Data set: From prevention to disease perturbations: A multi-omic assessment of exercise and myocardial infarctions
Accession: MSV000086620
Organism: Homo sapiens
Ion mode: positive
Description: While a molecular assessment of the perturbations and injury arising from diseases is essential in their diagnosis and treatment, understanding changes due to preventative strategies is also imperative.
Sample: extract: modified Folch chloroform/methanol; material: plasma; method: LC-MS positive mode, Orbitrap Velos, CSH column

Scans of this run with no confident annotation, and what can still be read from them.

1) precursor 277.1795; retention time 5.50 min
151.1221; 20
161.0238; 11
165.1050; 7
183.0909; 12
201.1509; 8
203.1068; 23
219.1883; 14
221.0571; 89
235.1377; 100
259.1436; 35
The ion is C17H25O3+. This scan alone may not settle the call. Much of the strong signal is not assigned to this ion.

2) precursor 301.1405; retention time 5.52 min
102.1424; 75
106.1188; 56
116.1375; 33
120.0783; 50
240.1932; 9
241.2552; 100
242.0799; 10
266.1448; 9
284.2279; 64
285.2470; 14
Ion formula probably C16H22NaO4+. This scan alone may not settle the call.

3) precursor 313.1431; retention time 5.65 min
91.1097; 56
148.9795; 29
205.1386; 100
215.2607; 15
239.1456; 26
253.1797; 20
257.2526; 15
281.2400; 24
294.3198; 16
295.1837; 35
Ion formula probably C19H21O4+. This scan alone may not settle the call. Much of the strong signal is not assigned to this ion.

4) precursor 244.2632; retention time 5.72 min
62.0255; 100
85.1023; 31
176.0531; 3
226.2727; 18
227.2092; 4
Ion formula probably C15H34NO+. This scan alone may not settle the call. Much of the strong signal is not assigned to this ion.

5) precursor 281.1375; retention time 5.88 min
81.0680; 9
119.0735; 30
129.0310; 22
135.0438; 100 = C8H7O2+
147.0932; 11
206.1050; 10
207.0645; 24 = C11H11O4+ (C4H10O lost)
245.2370; 11
263.2138; 44
264.2885; 7
Ion C15H21O5+, likely [M+H]+ of C15H20O5; structure open.

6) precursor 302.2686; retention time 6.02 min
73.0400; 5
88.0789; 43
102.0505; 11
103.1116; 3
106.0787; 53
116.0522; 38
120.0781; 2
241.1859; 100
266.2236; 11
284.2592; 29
The ion is C17H36NO3+. This scan alone may not settle the call. Much of the strong signal is not assigned to this ion.

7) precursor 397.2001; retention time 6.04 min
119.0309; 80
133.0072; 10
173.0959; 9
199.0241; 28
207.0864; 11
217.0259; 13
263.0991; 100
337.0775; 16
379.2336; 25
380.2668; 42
The ion is C24H29O5+. This scan alone may not settle the call. Much of the strong signal is not assigned to this ion.

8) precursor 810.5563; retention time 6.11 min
121.0646; 10 = C8H9O+
131.0701; 14 = C6H11O3+
133.0857; 100 = C6H13O3+
147.0804; 11 = C10H11O+
165.0909; 14 = C10H13O2+
175.0964; 10 = C8H15O4+
177.1119; 32 = C8H17O4+
247.2055; 47 = C17H27O+
273.2212; 11 = C19H29O+
291.2316; 82 = C19H31O2+
Tentatively CCCCCCCCCc1ccc(OCCOCCOCCOCCOCCOCCOCCOCCOCCOCCOCCOCCOCCO)cc1 or a related isomer (C41H76O14, [M+NH4]+).
Candidates for C41H76O14 [M+NH4]+, with the chance of each: CCCCCCCCCc1ccc(OCCOCCOCCOCCOCCOCCOCCOCCOCCOCCOCCOCCOCCO)cc1: 0.38 | CCC(C)CCC(CC)c1ccc(OCCOCCOCCOCCOCCOCCOCCOCCOCCOCCOCCOCCOCCO)cc1: 0.06 | CCCCCCC(C)(C)c1ccc(OCCOCCOCCOCCOCCOCCOCCOCCOCCOCCOCCOCCOCCO)cc1: 0.05 | CCCCCC(C)(CC)c1ccc(OCCOCCOCCOCCOCCOCCOCCOCCOCCOCCOCCOCCOCCO)cc1: 0.04 | other: 0.47

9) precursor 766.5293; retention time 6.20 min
121.0646; 17 = C8H9O+
131.0702; 9 = C6H11O3+
133.0858; 100 = C6H13O3+
147.0804; 18 = C10H11O+
149.0961; 10 = C10H13O+
165.0910; 19 = C10H13O2+
177.1120; 24 = C8H17O4+
247.2057; 71 = C17H27O+
273.2213; 9 = C19H29O+
291.2318; 88 = C19H31O2+
Tentatively CCCCCCCCCc1ccc(OCCOCCOCCOCCOCCOCCOCCOCCOCCOCCOCCOCCO)cc1 or a related isomer (C39H72O13, [M+NH4]+).
Candidates for C39H72O13 [M+NH4]+, with the chance of each: CCCCCCCCCc1ccc(OCCOCCOCCOCCOCCOCCOCCOCCOCCOCCOCCOCCO)cc1: 0.36 | CCC(C)CCC(CC)c1ccc(OCCOCCOCCOCCOCCOCCOCCOCCOCCOCCOCCOCCO)cc1: 0.04 | CCCCCCC(C)(C)c1ccc(OCCOCCOCCOCCOCCOCCOCCOCCOCCOCCOCCOCCO)cc1: 0.03 | other: 0.57

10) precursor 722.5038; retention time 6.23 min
121.0647; 18 = C8H9O+
131.0703; 9 = C6H11O3+
133.0859; 100 = C6H13O3+
147.0805; 18 = C10H11O+
165.0911; 21 = C10H13O2+
177.1121; 23 = C8H17O4+
247.2057; 69 = C17H27O+
273.2214; 10 = C19H29O+
291.2319; 90 = C19H31O2+
292.2350; 12
Tentatively CCCCCCCCCc1ccc(OCCOCCOCCOCCOCCOCCOCCOCCOCCOCCOCCO)cc1 or a related isomer (C37H68O12, [M+NH4]+). Class: Phenol ethers.
Candidates for C37H68O12 [M+NH4]+, with the chance of each: CCCCCCCCCc1ccc(OCCOCCOCCOCCOCCOCCOCCOCCOCCOCCOCCO)cc1: 0.39 | CCCCCCC(C)(C)c1ccc(OCCOCCOCCOCCOCCOCCOCCOCCOCCOCCOCCO)cc1: 0.05 | CCC(C)CCC(CC)c1ccc(OCCOCCOCCOCCOCCOCCOCCOCCOCCOCCOCCO)cc1: 0.05 | CCCCCC(C)(CC)c1ccc(OCCOCCOCCOCCOCCOCCOCCOCCOCCOCCOCCO)cc1: 0.04 | other: 0.47

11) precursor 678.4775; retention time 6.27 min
121.0647; 21 = C8H9O+
133.0858; 100 = C6H13O3+
147.0804; 16 = C10H11O+
149.0960; 9 = C10H13O+
165.0910; 23 = C10H13O2+
177.1120; 25 = C8H17O4+
209.1172; 10 = C12H17O3+
247.2057; 64 = C17H27O+
273.2213; 9 = C19H29O+
291.2318; 91 = C19H31O2+
Tentatively CCCCCCCCCc1ccc(OCCOCCOCCOCCOCCOCCOCCOCCOCCOCCO)cc1 or a related isomer (C35H64O11, [M+NH4]+). Class: Phenol ethers.
Candidates for C35H64O11 [M+NH4]+, with the chance of each: CCCCCCCCCc1ccc(OCCOCCOCCOCCOCCOCCOCCOCCOCCOCCO)cc1: 0.34 | CC(C)CC(C)CC(C)c1ccc(OCCOCCOCCOCCOCCOCCOCCOCCOCCOCCO)cc1: 0.06 | CCC(C)CCC(CC)c1ccc(OCCOCCOCCOCCOCCOCCOCCOCCOCCOCCO)cc1: 0.06 | CCCCCCC(C)(C)c1ccc(OCCOCCOCCOCCOCCOCCOCCOCCOCCOCCO)cc1: 0.04 | CC(C)CCCCCCc1ccc(OCCOCCOCCOCCOCCOCCOCCOCCOCCOCCO)cc1: 0.03 | other: 0.47

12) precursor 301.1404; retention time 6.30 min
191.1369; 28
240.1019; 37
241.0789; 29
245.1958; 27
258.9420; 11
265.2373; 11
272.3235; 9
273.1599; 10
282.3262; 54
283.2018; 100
Ion formula probably C16H22NaO4+. This ion alone may not settle the call.

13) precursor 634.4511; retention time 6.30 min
121.0647; 23 = C8H9O+
133.0859; 100 = C6H13O3+
147.0805; 15 = C10H11O+
149.0961; 8 = C10H13O+
165.0911; 28 = C10H13O2+
177.1121; 25 = C8H17O4+
209.1172; 13 = C12H17O3+
247.2057; 61 = C17H27O+
273.2213; 8 = C19H29O+
291.2319; 96 = C19H31O2+
[M+NH4]+ of C33H60O10; best candidate, uncertain: Nonoxynol-9, CCCCCCCCCc1ccc(OCCOCCOCCOCCOCCOCCOCCOCCOCCO)cc1.
Candidates for C33H60O10 [M+NH4]+, with the chance of each: Nonoxynol-9, CCCCCCCCCc1ccc(OCCOCCOCCOCCOCCOCCOCCOCCOCCO)cc1: 0.52 | CCC(C)CCC(CC)c1ccc(OCCOCCOCCOCCOCCOCCOCCOCCOCCO)cc1: 0.07 | CCC(C)CC(C)(CC)c1ccc(OCCOCCOCCOCCOCCOCCOCCOCCOCCO)cc1: 0.06 | CCCCCCC(C)(C)c1ccc(OCCOCCOCCOCCOCCOCCOCCOCCOCCO)cc1: 0.05 | other: 0.30

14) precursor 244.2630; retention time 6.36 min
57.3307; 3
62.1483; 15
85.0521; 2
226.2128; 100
Ion formula probably C15H34NO+. This scan alone may not settle the call. Much of the strong signal is not assigned to this ion.

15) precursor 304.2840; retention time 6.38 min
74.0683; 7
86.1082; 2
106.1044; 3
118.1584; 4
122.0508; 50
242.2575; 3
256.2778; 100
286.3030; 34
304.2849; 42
Ion formula probably C17H38NO3+. This scan alone may not settle the call.

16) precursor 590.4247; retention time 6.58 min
121.0646; 27 = C8H9O+
133.0858; 100
147.0804; 14 = C10H11O+
149.0961; 7 = C10H13O+
165.0910; 35 = C10H13O2+
177.1120; 25
209.1171; 15 = C12H17O3+
247.2056; 54 = C17H27O+
291.2318; 90 = C19H31O2+
531.2477; 13
Tentatively CCCCCCCCCc1ccc(OCCOCCOCCOCCOCCOCCOCCOCCO)cc1 or a related isomer (C31H56O9, [M+NH4]+). Class: Phenol ethers.
Candidates for C31H56O9 [M+NH4]+, with the chance of each: CCCCCCCCCc1ccc(OCCOCCOCCOCCOCCOCCOCCOCCO)cc1: 0.40 | CCCCCCC(C)(C)c1ccc(OCCOCCOCCOCCOCCOCCOCCOCCO)cc1: 0.08 | CCCCC(CCCC)c1ccc(OCCOCCOCCOCCOCCOCCOCCOCCO)cc1: 0.04 | CCC(C)CCC(CC)c1ccc(OCCOCCOCCOCCOCCOCCOCCOCCO)cc1: 0.04 | other: 0.44

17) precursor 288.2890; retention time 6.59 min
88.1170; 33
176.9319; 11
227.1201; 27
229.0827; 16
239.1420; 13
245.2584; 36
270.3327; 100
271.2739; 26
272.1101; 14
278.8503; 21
Ion formula probably C17H38NO2+. Much of the strong signal is not assigned to this ion.

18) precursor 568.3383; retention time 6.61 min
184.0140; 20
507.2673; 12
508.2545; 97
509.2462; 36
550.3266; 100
The ion is C30H51NO7P+. This scan alone may not settle the call.

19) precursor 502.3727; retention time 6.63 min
121.0647; 52 = C8H9O+
133.0859; 100
147.0805; 14 = C10H11O+
165.0911; 73 = C10H13O2+
177.1122; 26
209.1173; 30 = C12H17O3+
247.2058; 50 = C17H27O+
291.2320; 85
359.2064; 49 = C18H31O7+
361.2737; 23
Tentatively CCCCCCCCCc1ccc(OCCOCCOCCOCCOCCOCCO)cc1 or a related isomer (C27H48O7, [M+NH4]+).
Candidates for C27H48O7 [M+NH4]+, with the chance of each: CCCCCCCCCc1ccc(OCCOCCOCCOCCOCCOCCO)cc1: 0.37 | CCCCCCC(C)(C)c1ccc(OCCOCCOCCOCCOCCOCCO)cc1: 0.29 | CCC(C)CCC(CC)c1ccc(OCCOCCOCCOCCOCCOCCO)cc1: 0.04 | other: 0.30

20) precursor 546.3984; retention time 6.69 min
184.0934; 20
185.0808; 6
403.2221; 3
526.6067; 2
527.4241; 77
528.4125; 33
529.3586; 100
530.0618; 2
The ion is C29H56NO8+. This scan alone may not settle the call. Much of the strong signal is not assigned to this ion.

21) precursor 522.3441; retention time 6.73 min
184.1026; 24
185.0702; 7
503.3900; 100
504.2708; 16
Ion formula probably C26H51NO7P+. What was isolated is the M+2 isotope of that ion.

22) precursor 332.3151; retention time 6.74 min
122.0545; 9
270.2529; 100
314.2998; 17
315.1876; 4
Ion formula probably C19H42NO3+.

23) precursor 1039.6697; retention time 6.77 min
104.1068; 57 = C5H14NO+
124.9998; 3
184.0734; 100 = C5H15NO4P+
185.0769; 3
258.1102; 3
337.2742; 3
502.3298; 17
503.3331; 4
520.3402; 81
521.3428; 17
Ion formula probably C52H101N2O14P2+.

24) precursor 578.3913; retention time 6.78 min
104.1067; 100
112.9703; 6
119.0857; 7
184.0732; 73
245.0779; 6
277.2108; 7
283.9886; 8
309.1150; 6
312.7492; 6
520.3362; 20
Small ions: 119.0857 C9H11+, 104.1067 C5H14NO+.

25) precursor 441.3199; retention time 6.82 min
121.0646; 100 = C8H9O+
133.0858; 69
147.0803; 17 = C10H11O+
149.0959; 6 = C10H13O+
165.0909; 77 = C10H13O2+
177.1120; 9
209.1170; 22 = C12H17O3+
247.2055; 49 = C17H27O+
291.2316; 39 = C19H31O2+
315.1799; 21 = C16H27O6+
Tentatively CCCCCCCCCc1ccc(OCCOCCOCCOCCOCCO)cc1 or a related isomer (C25H44O6, [M+H]+).
Candidates for C25H44O6 [M+H]+, with the chance of each: CCCCCCC(C)(C)c1ccc(OCCOCCOCCOCCOCCO)cc1: 0.23 | CCCCCCCCCc1ccc(OCCOCCOCCOCCOCCO)cc1: 0.22 | other: 0.55

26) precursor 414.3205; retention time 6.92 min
121.0647; 58 = C8H9O+
133.0859; 32
147.0803; 7 = C10H11O+
165.0910; 68 = C10H13O2+
177.1117; 9
183.1014; 7 = C10H15O3+
209.1172; 21 = C12H17O3+
247.2051; 9
271.1539; 100 = C14H23O5+
291.2318; 13
Ion C23H44NO5+, likely [M+NH4]+ of C23H40O5; structure open.
Candidates for C23H40O5 [M+NH4]+, with the chance of each: CCCCCCC(C)(C)c1ccc(OCCOCCOCCOCCO)cc1: 0.30 | other: 0.70

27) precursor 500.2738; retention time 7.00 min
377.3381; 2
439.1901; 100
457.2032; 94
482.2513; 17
The ion is C23H44NNaO7P+. This scan alone may not settle the call. Much of the strong signal is not assigned to this ion.

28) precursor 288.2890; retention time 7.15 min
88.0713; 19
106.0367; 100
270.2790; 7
The ion is C17H38NO2+. Much of the strong signal is not assigned to this ion.

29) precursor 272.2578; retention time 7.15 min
90.0546; 2
244.2634; 79 = C15H34NO+ (CO lost)
254.2478; 33 = C16H32NO+ (H2O lost)
272.2589; 100 = C16H34NO2+ precursor
Ion C16H34NO2+, likely [M+H]+ of C16H33NO2; structure open.

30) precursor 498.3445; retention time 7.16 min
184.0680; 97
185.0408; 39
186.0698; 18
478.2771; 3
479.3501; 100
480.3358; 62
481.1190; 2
Ion formula probably C24H51NO7P+. What was isolated is the M+2 isotope of that ion.

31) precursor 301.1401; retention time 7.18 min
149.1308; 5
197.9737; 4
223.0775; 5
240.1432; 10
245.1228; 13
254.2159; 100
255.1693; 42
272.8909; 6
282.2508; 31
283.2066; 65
Ion formula probably C16H22NaO4+.

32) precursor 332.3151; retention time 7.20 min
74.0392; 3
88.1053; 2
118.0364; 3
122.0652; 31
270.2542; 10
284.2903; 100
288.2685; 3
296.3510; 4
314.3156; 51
Ion formula probably C19H42NO3+. This scan alone may not settle the call. Much of the strong signal is not assigned to this ion.

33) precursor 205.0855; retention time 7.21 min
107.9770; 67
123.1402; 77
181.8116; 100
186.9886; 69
Ion formula probably C12H13O3+. This scan alone may not settle the call.

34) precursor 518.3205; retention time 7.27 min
104.1067; 14 = C5H14NO+
146.9817; 76 = C2H5NaO4P+
313.2737; 54 = C19H37O3+
335.2556; 2
459.2481; 100 = C21H41NaO7P+ (C3H9N lost)
518.3219; 17 = C24H50NNaO7P+ precursor
Tentatively the lipid LPC 16:0 (C24H50NO7P, [M+Na]+).
